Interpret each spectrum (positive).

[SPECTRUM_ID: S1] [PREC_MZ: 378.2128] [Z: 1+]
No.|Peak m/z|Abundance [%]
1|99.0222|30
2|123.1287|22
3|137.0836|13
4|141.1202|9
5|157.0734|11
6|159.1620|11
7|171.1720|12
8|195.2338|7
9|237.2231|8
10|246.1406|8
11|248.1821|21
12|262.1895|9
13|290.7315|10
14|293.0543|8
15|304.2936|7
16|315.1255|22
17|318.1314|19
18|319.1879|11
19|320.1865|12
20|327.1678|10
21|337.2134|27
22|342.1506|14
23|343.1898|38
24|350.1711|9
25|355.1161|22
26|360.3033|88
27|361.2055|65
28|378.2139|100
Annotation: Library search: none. No confident formula. Small ions: 159.1620 C7H19N4+. RT 325 s.

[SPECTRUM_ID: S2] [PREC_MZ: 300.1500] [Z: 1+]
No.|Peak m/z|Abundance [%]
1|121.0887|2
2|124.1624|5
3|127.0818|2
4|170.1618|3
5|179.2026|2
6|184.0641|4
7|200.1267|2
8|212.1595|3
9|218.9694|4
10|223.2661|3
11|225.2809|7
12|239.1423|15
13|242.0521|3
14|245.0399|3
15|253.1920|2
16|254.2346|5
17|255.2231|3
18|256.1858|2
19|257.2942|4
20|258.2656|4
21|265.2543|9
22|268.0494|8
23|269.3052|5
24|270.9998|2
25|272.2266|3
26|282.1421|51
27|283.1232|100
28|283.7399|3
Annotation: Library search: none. Tentative formulas, best first: C17H19FN3O+ (41% of fragment height). If right, neutral C17H18FN3O, [M+H]+. Under C17H19FN3O+: peaks explained: 283.1232 C17H16FN2O+, 282.1421 C17H17FN3+. Mass differences fit NH3 to 283.1232. RT 151 s.

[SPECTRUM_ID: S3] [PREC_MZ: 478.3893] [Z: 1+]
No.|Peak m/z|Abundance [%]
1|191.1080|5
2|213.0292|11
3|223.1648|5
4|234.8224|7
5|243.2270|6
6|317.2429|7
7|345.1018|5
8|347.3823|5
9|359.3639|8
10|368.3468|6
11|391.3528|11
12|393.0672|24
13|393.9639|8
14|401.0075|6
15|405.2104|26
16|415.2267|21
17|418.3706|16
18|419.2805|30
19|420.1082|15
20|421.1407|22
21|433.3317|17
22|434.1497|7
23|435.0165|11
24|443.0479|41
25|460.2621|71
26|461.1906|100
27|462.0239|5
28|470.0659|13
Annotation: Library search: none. No confident formula. Mass differences fit C2H7N to 433.3317, C2H4O2 to 418.3706. RT 689 s.

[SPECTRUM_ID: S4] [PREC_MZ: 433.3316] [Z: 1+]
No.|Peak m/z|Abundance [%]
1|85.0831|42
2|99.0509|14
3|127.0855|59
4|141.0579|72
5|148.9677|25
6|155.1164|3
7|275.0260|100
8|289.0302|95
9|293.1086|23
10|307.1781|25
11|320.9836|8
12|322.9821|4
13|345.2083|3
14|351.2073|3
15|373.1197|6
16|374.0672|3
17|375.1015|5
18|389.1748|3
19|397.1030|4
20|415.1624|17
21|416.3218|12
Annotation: Ion formula probably C25H46NaO4+. Another ion of the same compound would help confirm this. Much of the strong signal is not assigned to this ion. RT 1396 s.

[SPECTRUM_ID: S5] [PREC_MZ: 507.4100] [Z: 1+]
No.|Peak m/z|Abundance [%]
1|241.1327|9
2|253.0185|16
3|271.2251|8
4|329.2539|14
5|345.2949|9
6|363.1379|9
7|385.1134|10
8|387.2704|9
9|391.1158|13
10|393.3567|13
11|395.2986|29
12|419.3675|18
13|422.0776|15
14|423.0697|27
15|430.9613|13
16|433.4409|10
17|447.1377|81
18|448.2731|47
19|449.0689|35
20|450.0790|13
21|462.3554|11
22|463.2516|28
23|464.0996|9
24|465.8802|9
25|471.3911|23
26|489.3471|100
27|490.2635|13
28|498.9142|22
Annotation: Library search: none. No confident formula. Mass differences fit 2 H2O to 471.3911, C2H7N to 462.3554. RT 927 s.

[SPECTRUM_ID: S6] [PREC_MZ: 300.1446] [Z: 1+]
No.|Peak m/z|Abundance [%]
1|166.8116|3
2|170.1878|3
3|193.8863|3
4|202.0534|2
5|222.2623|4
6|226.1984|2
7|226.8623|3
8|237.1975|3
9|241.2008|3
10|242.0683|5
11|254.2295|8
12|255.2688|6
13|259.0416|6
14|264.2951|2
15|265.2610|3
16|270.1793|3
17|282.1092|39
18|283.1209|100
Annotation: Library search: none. No confident formula. RT 128 s.

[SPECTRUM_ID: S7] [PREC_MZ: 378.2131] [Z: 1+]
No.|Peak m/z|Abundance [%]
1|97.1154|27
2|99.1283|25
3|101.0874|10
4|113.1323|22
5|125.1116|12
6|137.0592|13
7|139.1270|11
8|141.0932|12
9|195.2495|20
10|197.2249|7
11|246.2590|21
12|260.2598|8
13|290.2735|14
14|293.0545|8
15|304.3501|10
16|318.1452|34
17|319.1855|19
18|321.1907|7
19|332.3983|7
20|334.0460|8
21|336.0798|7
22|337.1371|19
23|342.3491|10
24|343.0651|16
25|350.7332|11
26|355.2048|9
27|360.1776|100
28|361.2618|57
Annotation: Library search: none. No confident formula. Small ions: 113.1323 C8H17+. RT 413 s.

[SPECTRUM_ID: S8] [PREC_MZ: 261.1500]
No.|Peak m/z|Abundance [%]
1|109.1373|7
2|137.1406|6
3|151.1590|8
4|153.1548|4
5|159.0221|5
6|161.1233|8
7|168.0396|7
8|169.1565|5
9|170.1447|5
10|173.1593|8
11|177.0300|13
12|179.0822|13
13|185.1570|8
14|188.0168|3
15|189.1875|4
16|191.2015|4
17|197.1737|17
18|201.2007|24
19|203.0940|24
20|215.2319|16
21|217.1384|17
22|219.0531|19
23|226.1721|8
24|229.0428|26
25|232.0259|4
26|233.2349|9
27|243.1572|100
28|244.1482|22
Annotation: Ion formula probably C16H21O3+. Another ion of the same compound would help confirm this. Much of the strong signal is not assigned to this ion. RT 693 s.

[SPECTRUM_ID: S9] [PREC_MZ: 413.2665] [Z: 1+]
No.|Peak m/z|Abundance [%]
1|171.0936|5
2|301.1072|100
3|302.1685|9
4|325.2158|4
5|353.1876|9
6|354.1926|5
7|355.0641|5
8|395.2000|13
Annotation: Ion formula probably C24H38NaO4+. Another ion of the same compound would help confirm this. RT 1326 s.

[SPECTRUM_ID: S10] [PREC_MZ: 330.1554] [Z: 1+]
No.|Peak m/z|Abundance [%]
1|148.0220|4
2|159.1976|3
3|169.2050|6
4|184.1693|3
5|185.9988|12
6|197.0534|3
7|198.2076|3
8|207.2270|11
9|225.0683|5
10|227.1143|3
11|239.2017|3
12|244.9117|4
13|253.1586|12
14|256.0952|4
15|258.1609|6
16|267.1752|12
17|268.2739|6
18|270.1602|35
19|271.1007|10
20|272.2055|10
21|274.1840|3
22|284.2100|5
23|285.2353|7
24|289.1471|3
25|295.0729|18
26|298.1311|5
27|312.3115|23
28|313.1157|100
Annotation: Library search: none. No confident formula. RT 285 s.

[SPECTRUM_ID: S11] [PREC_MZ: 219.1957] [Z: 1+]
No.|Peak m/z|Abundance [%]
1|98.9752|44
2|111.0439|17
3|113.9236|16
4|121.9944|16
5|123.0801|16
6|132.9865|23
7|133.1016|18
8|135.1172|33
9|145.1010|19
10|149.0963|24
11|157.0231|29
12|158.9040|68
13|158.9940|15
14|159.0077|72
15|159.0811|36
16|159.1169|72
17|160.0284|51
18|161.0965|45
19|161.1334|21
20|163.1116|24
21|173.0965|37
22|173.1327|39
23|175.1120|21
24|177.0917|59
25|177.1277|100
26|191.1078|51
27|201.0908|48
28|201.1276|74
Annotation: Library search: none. No confident formula. RT 321 s.

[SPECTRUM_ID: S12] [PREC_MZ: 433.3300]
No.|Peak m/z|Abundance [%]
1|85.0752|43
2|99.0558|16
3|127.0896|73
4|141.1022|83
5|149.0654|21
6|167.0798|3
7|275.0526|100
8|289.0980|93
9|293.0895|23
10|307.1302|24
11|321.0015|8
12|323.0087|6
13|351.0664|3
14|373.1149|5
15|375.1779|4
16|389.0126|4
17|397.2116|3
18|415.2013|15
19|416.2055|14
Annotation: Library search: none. No confident formula. Small ions: 99.0558 C4H7N2O+, 85.0752 C4H9N2+. RT 1084 s.

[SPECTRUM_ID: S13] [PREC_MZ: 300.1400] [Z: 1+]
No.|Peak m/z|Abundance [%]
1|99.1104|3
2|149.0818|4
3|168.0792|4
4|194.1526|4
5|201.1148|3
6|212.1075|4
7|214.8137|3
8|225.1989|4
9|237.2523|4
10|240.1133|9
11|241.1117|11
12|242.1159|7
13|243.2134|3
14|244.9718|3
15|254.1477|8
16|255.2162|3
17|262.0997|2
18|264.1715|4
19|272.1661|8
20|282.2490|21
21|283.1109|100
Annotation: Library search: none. Tentative formulas, best first: C13H22N3O3S+ (45% of fragment height). RT 892 s.

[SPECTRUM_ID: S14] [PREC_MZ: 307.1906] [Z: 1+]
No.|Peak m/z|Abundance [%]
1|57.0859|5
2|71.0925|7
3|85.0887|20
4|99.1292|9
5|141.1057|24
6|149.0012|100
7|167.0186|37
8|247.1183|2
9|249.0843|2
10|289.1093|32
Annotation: Ion formula probably C18H27O4+. This scan alone may not settle the call. Much of the strong signal is not assigned to this ion. RT 915 s.

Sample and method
Acquired on: LTQ Velos ETD
Method: lipidomics LC-MS/MS positive mode
Run type: blank
Dataset: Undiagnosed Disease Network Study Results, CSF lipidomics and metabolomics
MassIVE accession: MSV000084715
